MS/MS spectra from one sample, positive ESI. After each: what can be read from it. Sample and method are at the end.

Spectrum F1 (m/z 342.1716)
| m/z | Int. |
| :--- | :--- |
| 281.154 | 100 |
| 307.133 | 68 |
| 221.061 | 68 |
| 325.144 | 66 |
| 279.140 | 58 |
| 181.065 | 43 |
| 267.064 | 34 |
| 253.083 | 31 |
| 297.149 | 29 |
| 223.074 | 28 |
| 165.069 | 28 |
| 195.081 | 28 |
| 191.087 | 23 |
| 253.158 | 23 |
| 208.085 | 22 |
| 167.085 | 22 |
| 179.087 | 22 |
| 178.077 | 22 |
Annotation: Ion formula probably C20H24NO4+. Retention 3.7 min.
Peak formulas, by exact mass: 325.144: C20H21O4+ (loss of NH3); 307.133: C20H19O3+ (loss of H2O + NH3); 297.149: C19H21O3+ (loss of CH3NO); 281.154: C19H21O2+ (loss of CH3NO2); 279.140: C19H19O2+ (loss of CH5NO2); 253.158: C18H21O+ (loss of C2H3NO3); 253.083: C16H13O3+ (loss of C4H11NO); 223.074: C15H11O2+ (loss of C5H13NO2); 195.081: C14H11O+ (loss of C6H13NO3); 191.087: C15H11+ (loss of C5H13NO4); 181.065: C13H9O+ (loss of C7H15NO3); 179.087: C14H11+ (loss of C6H13NO4); 167.085: C13H11+ (loss of C7H13NO4); 165.069: C13H9+ (loss of C7H15NO4)

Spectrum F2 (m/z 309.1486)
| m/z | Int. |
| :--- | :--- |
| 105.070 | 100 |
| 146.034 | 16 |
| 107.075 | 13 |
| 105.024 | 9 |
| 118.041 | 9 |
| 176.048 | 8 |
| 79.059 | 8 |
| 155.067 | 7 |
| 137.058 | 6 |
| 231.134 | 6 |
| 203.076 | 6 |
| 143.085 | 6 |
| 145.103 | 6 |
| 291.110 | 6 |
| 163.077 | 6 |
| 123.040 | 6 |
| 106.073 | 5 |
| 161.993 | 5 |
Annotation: Ion formula probably C20H21O3+. Another ion of the same compound would help confirm this. Retention 3.1 min.
Peak formulas, by exact mass: 145.103: C11H13+ (loss of C9H8O3); 143.085: C11H11+ (loss of C9H10O3); 105.070: C8H9+

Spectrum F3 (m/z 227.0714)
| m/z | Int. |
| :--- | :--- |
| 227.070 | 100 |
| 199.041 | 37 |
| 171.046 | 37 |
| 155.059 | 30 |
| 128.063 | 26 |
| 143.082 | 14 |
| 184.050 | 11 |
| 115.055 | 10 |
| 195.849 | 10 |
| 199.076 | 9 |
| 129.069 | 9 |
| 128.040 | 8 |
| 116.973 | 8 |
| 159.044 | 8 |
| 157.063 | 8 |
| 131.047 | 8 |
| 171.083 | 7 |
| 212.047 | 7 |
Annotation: C14H11O3+; most likely C14H10O3 as [M+H]+. No structure assigned. Retention 2.8 min.
Peak formulas, by exact mass: 227.070: C14H11O3+ (precursor); 199.076: C13H11O2+ (loss of CO); 199.041: C12H7O3+ (loss of C2H4); 171.083: C12H11O+ (loss of C2O2); 171.046: C11H7O2+ (loss of C3H4O); 159.044: C10H7O2+ (loss of C4H4O); 131.047: C9H7O+ (loss of C5H4O2); 129.069: C10H9+ (loss of C4H2O3); 115.055: C9H7+ (loss of C5H4O3)

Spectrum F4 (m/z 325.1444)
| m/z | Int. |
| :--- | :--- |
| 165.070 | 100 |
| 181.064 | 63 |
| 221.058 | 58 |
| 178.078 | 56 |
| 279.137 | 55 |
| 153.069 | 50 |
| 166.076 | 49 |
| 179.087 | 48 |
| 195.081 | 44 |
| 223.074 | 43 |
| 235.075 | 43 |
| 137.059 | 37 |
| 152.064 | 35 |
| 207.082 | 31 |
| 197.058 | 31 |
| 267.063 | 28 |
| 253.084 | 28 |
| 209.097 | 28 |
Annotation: Ion formula probably C20H21O4+. Retention 3.7 min.
Peak formulas, by exact mass: 279.137: C19H19O2+ (loss of CH2O2); 267.063: C16H11O4+ (loss of C4H10); 253.084: C16H13O3+ (loss of C4H8O); 235.075: C16H11O2+ (loss of C4H10O2); 223.074: C15H11O2+ (loss of C5H10O2); 221.058: C15H9O2+ (loss of C5H12O2); 209.097: C15H13O+ (loss of C5H8O3); 207.082: C15H11O+ (loss of C5H10O3); 197.058: C13H9O2+ (loss of C7H12O2); 195.081: C14H11O+ (loss of C6H10O3); 181.064: C13H9O+ (loss of C7H12O3); 179.087: C14H11+ (loss of C6H10O4); 165.070: C13H9+ (loss of C7H12O4); 153.069: C12H9+ (loss of C8H12O4); 137.059: C8H9O2+ (loss of C12H12O2)

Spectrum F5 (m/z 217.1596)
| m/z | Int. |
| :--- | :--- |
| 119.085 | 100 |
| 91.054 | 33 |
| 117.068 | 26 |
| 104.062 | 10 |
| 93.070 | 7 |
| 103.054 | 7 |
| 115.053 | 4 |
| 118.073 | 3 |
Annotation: [M+H]+ of C15H20O, probably ar-Turmerone, CC(C)=CC(=O)CC(C)c1ccc(C)cc1. Class: Prenol lipids. Retention 3.9 min.
Candidates for C15H20O [M+H]+, with the chance of each: ar-Turmerone, CC(C)=CC(=O)CC(C)c1ccc(C)cc1, p=0.78; none of these, p=0.22
Peak formulas, by exact mass: 119.085: C9H11+ (piece *C(C)c1ccc(C)cc1); 117.068: C9H9+ (loss of C6H12O); 115.053: C9H7+ (loss of C6H14O); 103.054: C8H7+ (loss of C7H14O); 93.070: C7H9+ (piece *c1ccc(C)cc1); 91.054: C7H7+ benzyl/tropylium

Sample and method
Instrument: Maxis II HD Bruker q-TOF
Run details: run type: standard
Title: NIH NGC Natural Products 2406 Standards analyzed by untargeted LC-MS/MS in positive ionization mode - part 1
